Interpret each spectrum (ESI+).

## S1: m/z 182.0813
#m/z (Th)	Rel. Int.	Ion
55.935	135
72.938	153
91.055	169	C7H7+ (loss of C2H5NO3)
113.964	242
119.049	249	C8H7O+ (loss of CH5NO2)
123.044	363	C7H7O2+ (loss of C2H5NO)
136.076	1000	C8H10NO+ (loss of CH2O2)
163.940	131
165.055	392	C9H9O3+ (loss of NH3)
182.081	135	precursor
Assignment: [M+H]+ of C9H11NO3; best candidate, uncertain: Tyrosine, NC(Cc1ccc(O)cc1)C(=O)O. A better scan would help confirm this. (p = 0.54). Observed at 2.1 min.
Possible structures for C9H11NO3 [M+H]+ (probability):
Tyrosine, NC(Cc1ccc(O)cc1)C(=O)O, p=0.54
o-Tyrosine, NC(Cc1ccccc1O)C(=O)O, p=0.07
something else, p=0.39

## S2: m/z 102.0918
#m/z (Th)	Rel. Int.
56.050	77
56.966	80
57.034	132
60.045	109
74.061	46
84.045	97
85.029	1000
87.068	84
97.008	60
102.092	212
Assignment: Ion formula probably C5H12NO+. Much of the strong signal is not assigned to this ion. Observed at 2.1 min.

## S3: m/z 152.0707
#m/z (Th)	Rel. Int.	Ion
84.036	48
92.901	27
97.008	156
107.049	36	C7H7O+ (loss of CH3NO)
110.060	822	C6H8NO+ (loss of C2H2O)
125.003	130
129.020	41
134.060	28
152.070	1000	precursor
Assignment: [M+H]+ of C8H9NO2; best candidate, uncertain: Acetaminophen, CC(=O)Nc1ccc(O)cc1. (p = 0.68). Observed at 2.2 min.
Possible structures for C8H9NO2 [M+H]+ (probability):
Acetaminophen, CC(=O)Nc1ccc(O)cc1, p=0.68
something else, p=0.32

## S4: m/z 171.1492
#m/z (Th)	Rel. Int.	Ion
55.055	196	C4H7+ (loss of C5H12N2O)
69.071	124	C5H9+ (loss of C4H10N2O)
72.045	625	C3H6NO+ (loss of C6H13N)
83.086	203	C6H11+ (loss of C3H8N2O)
89.071	642	C3H9N2O+ (loss of C6H10)
97.008	69
107.086	67	C8H11+ (loss of CH8N2O)
148.018	75
148.976	119
171.149	1000	precursor
Assignment: C9H19N2O+; most likely C9H18N2O as [M+H]+. No structure assigned. (p = 0.87). Observed at 2.2 min.
Possible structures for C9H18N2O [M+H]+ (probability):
3-Cyclohexyl-1,1-dimethylurea, CN(C)C(=O)NC1CCCCC1, p=0.47
something else, p=0.53

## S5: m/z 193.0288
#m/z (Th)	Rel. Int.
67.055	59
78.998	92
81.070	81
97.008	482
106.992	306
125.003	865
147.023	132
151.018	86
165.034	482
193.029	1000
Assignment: Losses from the precursor: CO to 165.034, CH2O2 to 147.023. Low-mass fragments fit 81.070 C6H9+. Observed at 2.2 min.

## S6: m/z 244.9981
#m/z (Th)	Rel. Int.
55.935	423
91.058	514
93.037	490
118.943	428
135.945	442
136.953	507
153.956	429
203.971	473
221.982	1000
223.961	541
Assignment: Probably not a sample metabolite as such: iron adduct ion, FeC7H11NO5+. (p = 0.86). Observed at 2.2 min.

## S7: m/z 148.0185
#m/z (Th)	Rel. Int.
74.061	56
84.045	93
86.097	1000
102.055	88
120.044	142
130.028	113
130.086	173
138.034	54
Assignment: No annotation. Observed at 2.2 min.

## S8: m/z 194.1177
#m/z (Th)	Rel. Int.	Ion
58.066	172	C3H8N+ (loss of C8H8O2)
82.934	32
97.008	46
107.049	75	C7H7O+ (loss of C4H9NO)
125.003	46
135.044	619	C8H7O2+ (loss of C3H9N)
141.970	52
149.060	41	C9H9O2+ (loss of C2H7N)
170.973	91
194.117	1000	precursor
Assignment: Ion formula probably C11H16NO2+. This spectrum alone may not be enough to confirm it. (p = 0.77). Observed at 2.2 min.
Possible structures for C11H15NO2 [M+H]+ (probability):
Butyl 4-aminobenzoate, CCCCOC(=O)c1ccc(N)cc1, p=0.19
something else, p=0.81

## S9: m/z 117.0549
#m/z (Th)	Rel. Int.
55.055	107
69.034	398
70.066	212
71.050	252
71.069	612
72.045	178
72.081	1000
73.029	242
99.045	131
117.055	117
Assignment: Losses from the precursor: H2O to 99.045, CH2O2 to 71.050. Low-mass fragments fit 99.045 C5H7O2+, 73.029 C3H5O2+, 72.045 C3H6NO+, 71.050 C4H7O+, 69.034 C4H5O+. Observed at 2.3 min.

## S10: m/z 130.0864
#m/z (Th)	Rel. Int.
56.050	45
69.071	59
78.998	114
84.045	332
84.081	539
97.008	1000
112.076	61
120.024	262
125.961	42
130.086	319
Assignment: The ion is C6H12NO2+. Much of the strong signal is not assigned to this ion. Observed at 2.3 min.

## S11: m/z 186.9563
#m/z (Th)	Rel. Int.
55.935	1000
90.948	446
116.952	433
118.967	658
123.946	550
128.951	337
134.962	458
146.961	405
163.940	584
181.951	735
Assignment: Likely inorganic or metal-containing ion. (p = 0.80). Observed at 2.3 min.

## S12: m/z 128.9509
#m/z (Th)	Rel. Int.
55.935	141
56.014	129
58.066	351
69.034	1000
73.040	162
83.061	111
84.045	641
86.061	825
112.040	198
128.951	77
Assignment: Ion formula probably C2H3Cl2O2+. This spectrum alone may not be enough to confirm it. Much of the strong signal is not assigned to this ion. Observed at 2.3 min.

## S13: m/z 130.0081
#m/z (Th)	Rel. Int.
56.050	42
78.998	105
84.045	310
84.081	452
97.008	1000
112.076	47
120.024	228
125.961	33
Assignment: Probably not a sample metabolite as such: aluminium adduct ion, AlC3H5NO3+. (p = 0.52). Observed at 2.4 min.

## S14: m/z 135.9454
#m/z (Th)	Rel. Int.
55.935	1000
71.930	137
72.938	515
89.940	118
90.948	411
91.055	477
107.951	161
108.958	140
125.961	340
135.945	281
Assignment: Likely inorganic or metal-containing ion. (p = 0.80). Observed at 2.4 min.

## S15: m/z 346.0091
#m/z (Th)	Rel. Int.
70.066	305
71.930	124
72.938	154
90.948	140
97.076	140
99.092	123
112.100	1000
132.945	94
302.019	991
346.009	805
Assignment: Probably not a sample metabolite as such: iron adduct ion, FeC10H14N2O8+. (p = 0.67). Observed at 2.4 min.

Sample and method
Source: Homo sapiens
Study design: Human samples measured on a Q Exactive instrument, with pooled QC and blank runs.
Method: Q Exactive
Data set: data grenoble-08-06-2020-blabla
